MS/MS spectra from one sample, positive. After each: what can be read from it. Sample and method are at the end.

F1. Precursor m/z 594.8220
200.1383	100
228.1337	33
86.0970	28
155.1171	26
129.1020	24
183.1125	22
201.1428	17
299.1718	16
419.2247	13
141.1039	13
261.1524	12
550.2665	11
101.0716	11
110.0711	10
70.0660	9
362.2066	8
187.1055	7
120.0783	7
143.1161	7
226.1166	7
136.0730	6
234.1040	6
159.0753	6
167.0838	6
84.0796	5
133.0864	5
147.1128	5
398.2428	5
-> By mass alone: 147.1128 C6H15N2O2+, 110.0711 C5H8N3+, 101.0716 C4H9N2O+, 86.0970 C5H12N+. RT 3.3 min.

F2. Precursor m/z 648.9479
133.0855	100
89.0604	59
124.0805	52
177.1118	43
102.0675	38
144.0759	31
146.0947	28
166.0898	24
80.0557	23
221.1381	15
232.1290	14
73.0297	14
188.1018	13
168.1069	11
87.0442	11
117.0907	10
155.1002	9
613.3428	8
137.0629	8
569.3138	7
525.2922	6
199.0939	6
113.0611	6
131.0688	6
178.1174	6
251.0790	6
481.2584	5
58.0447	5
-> By mass alone: 89.0604 C4H9O2+, 87.0442 C4H7O2+. RT 5.0 min.

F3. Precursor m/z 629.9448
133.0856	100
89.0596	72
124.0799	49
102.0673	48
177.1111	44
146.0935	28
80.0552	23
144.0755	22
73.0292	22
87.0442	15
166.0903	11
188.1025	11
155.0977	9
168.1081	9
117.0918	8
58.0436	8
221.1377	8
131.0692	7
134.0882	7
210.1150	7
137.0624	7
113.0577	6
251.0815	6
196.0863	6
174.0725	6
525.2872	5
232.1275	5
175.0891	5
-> By mass alone: 117.0918 C6H13O2+, 89.0596 C4H9O2+, 87.0442 C4H7O2+, 73.0292 C3H5O2+. RT 5.0 min.

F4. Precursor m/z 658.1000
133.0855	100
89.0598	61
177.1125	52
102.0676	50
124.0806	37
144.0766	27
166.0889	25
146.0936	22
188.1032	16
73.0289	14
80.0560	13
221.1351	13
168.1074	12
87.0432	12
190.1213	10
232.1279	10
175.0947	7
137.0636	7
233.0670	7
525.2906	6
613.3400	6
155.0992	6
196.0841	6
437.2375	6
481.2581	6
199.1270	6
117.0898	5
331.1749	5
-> By mass alone: 89.0598 C4H9O2+, 87.0432 C4H7O2+, 73.0289 C3H5O2+. RT 5.0 min.

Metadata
Organism: Homo sapiens
MS platform: impact
This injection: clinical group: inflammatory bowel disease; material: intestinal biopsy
